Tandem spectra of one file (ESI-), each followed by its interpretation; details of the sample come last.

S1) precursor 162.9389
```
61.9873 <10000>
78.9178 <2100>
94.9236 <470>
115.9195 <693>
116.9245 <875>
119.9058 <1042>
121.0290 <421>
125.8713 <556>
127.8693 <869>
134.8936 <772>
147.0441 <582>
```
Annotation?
Reads as inorganic or metal-containing ion. The spectrum may be mixed. It comes off at 6.7 min. CE 40.

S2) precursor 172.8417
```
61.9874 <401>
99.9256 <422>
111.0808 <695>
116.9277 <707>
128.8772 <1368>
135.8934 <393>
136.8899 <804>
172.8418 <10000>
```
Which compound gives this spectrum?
Reads as inorganic or metal-containing ion. It comes off at 6.7 min. CE 40.

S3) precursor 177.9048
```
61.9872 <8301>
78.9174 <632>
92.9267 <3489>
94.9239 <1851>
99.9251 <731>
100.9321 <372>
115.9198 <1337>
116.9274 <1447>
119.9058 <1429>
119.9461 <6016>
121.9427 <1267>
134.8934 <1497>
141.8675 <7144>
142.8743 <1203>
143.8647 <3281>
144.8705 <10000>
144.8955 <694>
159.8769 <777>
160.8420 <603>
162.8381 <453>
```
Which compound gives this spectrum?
Reads as inorganic or metal-containing ion. It comes off at 6.7 min. CE 40.

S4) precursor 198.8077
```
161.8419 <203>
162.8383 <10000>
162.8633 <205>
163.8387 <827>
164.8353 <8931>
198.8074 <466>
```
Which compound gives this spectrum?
Reads as inorganic or metal-containing ion. It comes off at 6.7 min. CE 40.

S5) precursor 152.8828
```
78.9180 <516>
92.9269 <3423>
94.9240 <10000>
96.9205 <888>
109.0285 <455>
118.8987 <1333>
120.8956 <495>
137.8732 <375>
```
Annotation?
Reads as inorganic or metal-containing ion. It comes off at 6.7 min. CE 40.

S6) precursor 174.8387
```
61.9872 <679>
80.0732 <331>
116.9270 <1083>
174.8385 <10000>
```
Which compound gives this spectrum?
Reads as inorganic or metal-containing ion. This scan alone may not settle the call. It comes off at 6.7 min. CE 40.

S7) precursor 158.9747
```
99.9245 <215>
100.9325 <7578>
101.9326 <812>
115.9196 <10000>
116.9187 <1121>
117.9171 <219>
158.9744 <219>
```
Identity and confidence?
Reads as inorganic or metal-containing ion. It comes off at 6.7 min. CE 40.

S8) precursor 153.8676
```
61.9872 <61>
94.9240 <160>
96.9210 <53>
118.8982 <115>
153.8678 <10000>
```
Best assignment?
Reads as inorganic or metal-containing ion. It comes off at 6.7 min. CE 40.

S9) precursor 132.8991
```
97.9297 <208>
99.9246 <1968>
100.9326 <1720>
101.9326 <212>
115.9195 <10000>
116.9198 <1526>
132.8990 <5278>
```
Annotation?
Reads as inorganic or metal-containing ion. The spectrum may be mixed. It comes off at 6.7 min. CE 40.

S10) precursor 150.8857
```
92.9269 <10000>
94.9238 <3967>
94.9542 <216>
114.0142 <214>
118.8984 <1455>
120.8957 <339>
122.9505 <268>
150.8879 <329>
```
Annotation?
Reads as inorganic or metal-containing ion. It comes off at 6.7 min. CE 40.

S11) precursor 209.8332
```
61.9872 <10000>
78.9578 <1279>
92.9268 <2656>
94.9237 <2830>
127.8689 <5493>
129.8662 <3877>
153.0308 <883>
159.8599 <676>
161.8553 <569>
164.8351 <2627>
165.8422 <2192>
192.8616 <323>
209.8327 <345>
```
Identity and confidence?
Reads as inorganic or metal-containing ion. The spectrum may be mixed. It comes off at 6.7 min. CE 40.

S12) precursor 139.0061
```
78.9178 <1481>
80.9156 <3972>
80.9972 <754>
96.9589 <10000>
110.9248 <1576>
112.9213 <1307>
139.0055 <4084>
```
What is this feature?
C3H7O4S-; most likely C3H8O4S as [M-H]-. No structure assigned. It comes off at 6.7 min. CE 40.
Fragment ions: m/z 96.9589 HO4S- loss of C3H6; m/z 139.0055 precursor
Chance of each structure for C3H8O4S [M-H]-: 0.10 propyl hydrogen sulfate, CCCOS(=O)(=O)O; 0.08 propan-2-yl hydrogen sulfate, CC(C)OS(=O)(=O)O; 0.82 not listed

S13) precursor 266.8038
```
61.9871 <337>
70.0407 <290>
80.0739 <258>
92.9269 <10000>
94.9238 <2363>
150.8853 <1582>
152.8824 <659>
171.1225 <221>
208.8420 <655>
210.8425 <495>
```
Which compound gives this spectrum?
Reads as inorganic or metal-containing ion. It comes off at 6.7 min. CE 40.

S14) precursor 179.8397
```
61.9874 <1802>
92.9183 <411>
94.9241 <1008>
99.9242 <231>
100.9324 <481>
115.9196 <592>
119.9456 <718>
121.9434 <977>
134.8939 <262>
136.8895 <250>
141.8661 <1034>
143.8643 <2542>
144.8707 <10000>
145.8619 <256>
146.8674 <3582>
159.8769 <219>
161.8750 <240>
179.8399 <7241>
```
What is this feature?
Reads as inorganic or metal-containing ion. The spectrum may be mixed. It comes off at 6.7 min. CE 40.

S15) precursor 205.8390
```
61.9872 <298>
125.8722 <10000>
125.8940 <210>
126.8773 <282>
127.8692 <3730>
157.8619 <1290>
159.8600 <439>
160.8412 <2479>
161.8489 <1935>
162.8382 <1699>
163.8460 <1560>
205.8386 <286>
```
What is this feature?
Reads as inorganic or metal-containing ion. It comes off at 6.7 min. CE 40.

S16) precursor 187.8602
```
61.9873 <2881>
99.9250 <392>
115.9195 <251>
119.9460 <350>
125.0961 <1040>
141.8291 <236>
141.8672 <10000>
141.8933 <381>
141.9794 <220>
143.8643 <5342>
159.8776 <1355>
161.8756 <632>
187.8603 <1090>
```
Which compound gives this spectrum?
Reads as inorganic or metal-containing ion. It comes off at 6.7 min. CE 40.

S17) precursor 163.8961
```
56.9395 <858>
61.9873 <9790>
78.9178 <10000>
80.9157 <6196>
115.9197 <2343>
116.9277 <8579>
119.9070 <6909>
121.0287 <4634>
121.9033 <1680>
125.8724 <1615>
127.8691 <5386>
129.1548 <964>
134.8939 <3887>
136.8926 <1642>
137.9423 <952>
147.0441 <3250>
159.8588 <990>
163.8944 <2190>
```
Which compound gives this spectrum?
Reads as inorganic or metal-containing ion. It comes off at 6.7 min. CE 40.

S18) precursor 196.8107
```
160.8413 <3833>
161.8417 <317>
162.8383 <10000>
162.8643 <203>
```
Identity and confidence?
Reads as inorganic or metal-containing ion. It comes off at 6.7 min. CE 40.

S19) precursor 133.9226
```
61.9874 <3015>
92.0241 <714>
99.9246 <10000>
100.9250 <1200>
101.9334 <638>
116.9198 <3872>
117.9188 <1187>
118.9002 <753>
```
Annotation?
Reads as inorganic or metal-containing ion. It comes off at 6.7 min. CE 40.

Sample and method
Species: Homo sapiens
Instrument: Thermo Q Exactive HF-X Orbitrap
Study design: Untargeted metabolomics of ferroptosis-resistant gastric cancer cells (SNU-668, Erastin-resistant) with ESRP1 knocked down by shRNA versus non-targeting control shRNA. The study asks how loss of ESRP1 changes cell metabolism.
Sample metadata: strain: SNU-668 Erastin-resistant; material: gastric cancer cells; genotype: non-targeting control shRNA; method: negative ion mode; chromatography: Reversed phase; ACQUITY UPLC HSS T3 (100 x 2.1 mm, 1.8 µm)
Data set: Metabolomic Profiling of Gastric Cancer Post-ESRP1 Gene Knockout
